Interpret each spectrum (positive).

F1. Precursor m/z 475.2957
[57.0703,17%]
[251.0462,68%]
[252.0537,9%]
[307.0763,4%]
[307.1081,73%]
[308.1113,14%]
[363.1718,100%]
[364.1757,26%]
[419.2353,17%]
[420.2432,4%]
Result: Ion C28H44O4P+, likely [M+H]+ of C28H43O4P; structure open. Likely class: Organic phosphoric acids and derivatives. Observed at 383 s.
Candidates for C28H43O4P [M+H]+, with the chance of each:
  bis(2,4-ditert-butylphenyl) hydrogen phosphate, CC(C)(C)c1ccc(OP(=O)(O)Oc2ccc(C(C)(C)C)cc2C(C)(C)C)c(C(C)(C)C)c1: 0.30
  bis(2,6-ditert-butylphenyl) hydrogen phosphate, CC(C)(C)c1cccc(C(C)(C)C)c1OP(=O)(O)Oc1c(C(C)(C)C)cccc1C(C)(C)C: 0.07
  CC(C)(C)CC(C)(C)c1ccc(OP(=O)(O)Oc2ccc(C(C)(C)CC(C)(C)C)cc2)cc1: 0.04
  bis(3,5-ditert-butylphenyl) hydrogen phosphate, CC(C)(C)c1cc(OP(=O)(O)Oc2cc(C(C)(C)C)cc(C(C)(C)C)c2)cc(C(C)(C)C)c1: 0.03
  not listed: 0.56
Assigned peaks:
  419.2353 C24H36O4P+
  363.1718 C20H28O4P+
  307.1081 C16H20O4P+
  251.0462 C12H12O4P+
  57.0703 C4H9+

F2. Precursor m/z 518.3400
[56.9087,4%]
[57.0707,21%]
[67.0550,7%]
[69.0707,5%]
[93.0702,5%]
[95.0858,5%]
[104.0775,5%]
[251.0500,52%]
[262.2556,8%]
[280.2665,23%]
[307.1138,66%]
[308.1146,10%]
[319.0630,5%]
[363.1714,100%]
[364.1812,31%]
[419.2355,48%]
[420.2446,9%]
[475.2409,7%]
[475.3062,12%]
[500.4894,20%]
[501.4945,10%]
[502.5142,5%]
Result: Ion formula probably C30H49NO4P+. Observed at 381 s.
Assigned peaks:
  419.2355 C24H36O4P+
  364.1812 C20H29O4P+•
  363.1714 C20H28O4P+
  95.0858 C7H11+
  93.0702 C7H9+
  69.0707 C5H9+
  67.0550 C5H7+
  57.0707 C4H9+

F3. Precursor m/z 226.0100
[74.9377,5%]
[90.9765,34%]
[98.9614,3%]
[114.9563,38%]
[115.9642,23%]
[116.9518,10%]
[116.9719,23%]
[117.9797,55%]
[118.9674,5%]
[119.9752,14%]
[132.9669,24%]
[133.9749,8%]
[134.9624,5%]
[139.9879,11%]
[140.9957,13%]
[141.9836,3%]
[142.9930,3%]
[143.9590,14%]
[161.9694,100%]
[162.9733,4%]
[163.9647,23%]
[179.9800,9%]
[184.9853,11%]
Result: Reads as inorganic or metal-containing ion. Observed at 381 s.

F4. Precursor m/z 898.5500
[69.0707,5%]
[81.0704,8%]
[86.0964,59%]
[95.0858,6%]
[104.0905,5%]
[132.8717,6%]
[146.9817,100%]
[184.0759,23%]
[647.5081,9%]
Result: Small ions: 95.0858 C7H11+, 86.0964 C5H12N+, 81.0704 C6H9+. Observed at 388 s.

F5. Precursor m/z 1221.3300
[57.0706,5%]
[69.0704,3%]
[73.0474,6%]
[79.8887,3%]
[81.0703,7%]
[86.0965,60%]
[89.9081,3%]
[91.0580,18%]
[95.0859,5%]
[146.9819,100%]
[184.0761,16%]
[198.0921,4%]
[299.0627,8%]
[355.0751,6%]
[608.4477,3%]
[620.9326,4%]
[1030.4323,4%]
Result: Small ions: 95.0859 C7H11+, 86.0965 C5H12N+, 81.0703 C6H9+, 57.0706 C4H9+. Observed at 379 s.

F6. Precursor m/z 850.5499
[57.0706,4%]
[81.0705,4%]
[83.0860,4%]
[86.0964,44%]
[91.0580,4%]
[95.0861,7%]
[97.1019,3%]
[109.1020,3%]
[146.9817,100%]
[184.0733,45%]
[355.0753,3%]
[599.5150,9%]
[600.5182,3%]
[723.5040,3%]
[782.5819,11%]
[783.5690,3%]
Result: Small ions: 95.0861 C7H11+, 86.0964 C5H12N+. Observed at 384 s.

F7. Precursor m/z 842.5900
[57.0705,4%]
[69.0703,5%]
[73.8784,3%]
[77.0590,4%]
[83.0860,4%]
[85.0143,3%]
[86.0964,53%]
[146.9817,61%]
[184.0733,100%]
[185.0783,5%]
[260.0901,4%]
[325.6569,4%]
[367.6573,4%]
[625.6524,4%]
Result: A weak lead: PC 38:4;O2, C46H84NO10P, [M+H]+. Observed at 374 s.
Assigned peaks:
  184.0733 C5H15NO4P+
  86.0964 C5H12N+
  77.0590 C3H9O2+
  69.0703 C5H9+
  57.0705 C4H9+

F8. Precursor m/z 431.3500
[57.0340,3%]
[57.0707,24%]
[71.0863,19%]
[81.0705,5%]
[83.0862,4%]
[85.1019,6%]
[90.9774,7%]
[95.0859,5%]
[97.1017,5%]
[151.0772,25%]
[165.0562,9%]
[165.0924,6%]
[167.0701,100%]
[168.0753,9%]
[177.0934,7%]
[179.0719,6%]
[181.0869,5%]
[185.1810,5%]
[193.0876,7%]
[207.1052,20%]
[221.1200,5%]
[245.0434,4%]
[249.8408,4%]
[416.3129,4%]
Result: Ion formula probably C28H47O3+. A better scan would help confirm this. Observed at 376 s.
Candidates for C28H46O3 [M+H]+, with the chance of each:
  CC(=CCC1=C(O)C(C)=C(C)C(=O)C1=O)CCCC(C)CCCC(C)CCCC(C)C: 0.09
  CC1=C(C)C2=C(CCC(C)(CCCC(C)CCCC(C)CCCC(C)C)O2)C(=O)C1=O: 0.08
  not listed: 0.83
Assigned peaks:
  181.0869 C10H13O3+
  167.0701 C9H11O3+
  97.1017 C7H13+
  95.0859 C7H11+
  85.1019 C6H13+
  83.0862 C6H11+
  81.0705 C6H9+
  71.0863 C5H11+
  57.0707 C4H9+

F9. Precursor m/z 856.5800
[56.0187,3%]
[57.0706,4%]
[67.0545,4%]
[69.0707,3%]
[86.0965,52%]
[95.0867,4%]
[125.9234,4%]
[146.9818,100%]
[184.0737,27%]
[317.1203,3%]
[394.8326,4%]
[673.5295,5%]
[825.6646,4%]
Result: Ion formula probably C48H84NNaO8P+. Likely class: Glycerophospholipids. Observed at 388 s.
Assigned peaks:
  146.9818 C2H5NaO4P+
  86.0965 C5H12N+

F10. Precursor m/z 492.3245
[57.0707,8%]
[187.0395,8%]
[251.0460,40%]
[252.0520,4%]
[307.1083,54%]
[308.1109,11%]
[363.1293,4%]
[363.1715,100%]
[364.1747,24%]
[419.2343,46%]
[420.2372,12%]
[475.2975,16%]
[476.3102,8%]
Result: Tentatively bis(2,4-ditert-butylphenyl) hydrogen phosphate, CC(C)(C)c1ccc(OP(=O)(O)Oc2ccc(C(C)(C)C)cc2C(C)(C)C)c(C(C)(C)C)c1 (C28H43O4P, [M+NH4]+). Likely class: Organic phosphoric acids and derivatives. Observed at 383 s.
Candidates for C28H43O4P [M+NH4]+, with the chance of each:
  bis(2,4-ditert-butylphenyl) hydrogen phosphate, CC(C)(C)c1ccc(OP(=O)(O)Oc2ccc(C(C)(C)C)cc2C(C)(C)C)c(C(C)(C)C)c1: 0.64
  bis(2,6-ditert-butylphenyl) hydrogen phosphate, CC(C)(C)c1cccc(C(C)(C)C)c1OP(=O)(O)Oc1c(C(C)(C)C)cccc1C(C)(C)C: 0.04
  bis(3,5-ditert-butylphenyl) hydrogen phosphate, CC(C)(C)c1cc(OP(=O)(O)Oc2cc(C(C)(C)C)cc(C(C)(C)C)c2)cc(C(C)(C)C)c1: 0.03
  not listed: 0.29
Assigned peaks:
  475.2975 C28H44O4P+
  419.2343 C24H36O4P+
  363.1715 C20H28O4P+
  307.1083 C16H20O4P+
  251.0460 C12H12O4P+
  57.0707 C4H9+

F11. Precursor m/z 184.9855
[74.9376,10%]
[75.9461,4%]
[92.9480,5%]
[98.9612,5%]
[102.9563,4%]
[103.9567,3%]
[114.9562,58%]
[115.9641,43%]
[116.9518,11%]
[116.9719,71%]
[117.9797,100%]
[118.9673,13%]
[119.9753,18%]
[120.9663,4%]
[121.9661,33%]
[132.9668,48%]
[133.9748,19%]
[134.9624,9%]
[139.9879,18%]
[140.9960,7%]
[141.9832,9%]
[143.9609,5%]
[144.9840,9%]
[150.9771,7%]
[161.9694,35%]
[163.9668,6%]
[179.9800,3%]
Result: Reads as inorganic or metal-containing ion. Observed at 372 s.

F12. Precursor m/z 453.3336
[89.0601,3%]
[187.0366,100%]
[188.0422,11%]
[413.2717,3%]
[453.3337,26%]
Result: Ion formula probably C28H46NaO3+. This ion alone may not settle the call. Observed at 377 s.
Assigned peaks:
  453.3337 C28H46NaO3+ (precursor)
  187.0366 C9H8NaO3+

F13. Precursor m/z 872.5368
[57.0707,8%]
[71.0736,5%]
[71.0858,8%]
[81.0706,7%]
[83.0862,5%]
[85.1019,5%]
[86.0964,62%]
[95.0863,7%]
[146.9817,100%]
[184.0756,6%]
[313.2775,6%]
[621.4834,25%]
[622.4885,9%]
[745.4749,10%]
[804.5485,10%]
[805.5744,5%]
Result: Small ions: 95.0863 C7H11+, 86.0964 C5H12N+, 81.0706 C6H9+, 71.0858 C5H11+, 57.0707 C4H9+. Observed at 386 s.

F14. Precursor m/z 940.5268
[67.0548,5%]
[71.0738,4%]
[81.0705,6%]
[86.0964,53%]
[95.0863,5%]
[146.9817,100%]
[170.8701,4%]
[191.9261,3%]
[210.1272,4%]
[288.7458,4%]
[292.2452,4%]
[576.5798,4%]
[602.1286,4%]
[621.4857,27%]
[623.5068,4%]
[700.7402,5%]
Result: Small ions: 95.0863 C7H11+, 86.0964 C5H12N+, 81.0705 C6H9+. Often a marker: 86.0964 (leucine or isoleucine immonium); isomers are possible. Observed at 376 s.

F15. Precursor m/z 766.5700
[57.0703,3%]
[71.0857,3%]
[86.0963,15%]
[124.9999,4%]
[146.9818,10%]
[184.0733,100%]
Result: Ion formula probably C44H81NO7P+. Observed at 373 s.
Assigned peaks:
  184.0733 C5H15NO4P+
  86.0963 C5H12N+

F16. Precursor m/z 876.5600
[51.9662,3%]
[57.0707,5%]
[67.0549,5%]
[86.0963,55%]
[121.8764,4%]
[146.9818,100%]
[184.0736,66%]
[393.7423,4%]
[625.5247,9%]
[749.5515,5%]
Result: Small ions: 86.0963 C5H12N+, 67.0549 C5H7+. Observed at 374 s.

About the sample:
Sample origin: Homo sapiens
MS platform: Q Exactive
Study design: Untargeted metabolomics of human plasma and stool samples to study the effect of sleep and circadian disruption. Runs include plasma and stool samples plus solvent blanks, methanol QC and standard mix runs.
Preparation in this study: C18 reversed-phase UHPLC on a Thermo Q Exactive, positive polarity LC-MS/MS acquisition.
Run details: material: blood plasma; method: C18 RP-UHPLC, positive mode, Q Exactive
Title: ONR HumanStudy
Keywords: Sleep
Accession: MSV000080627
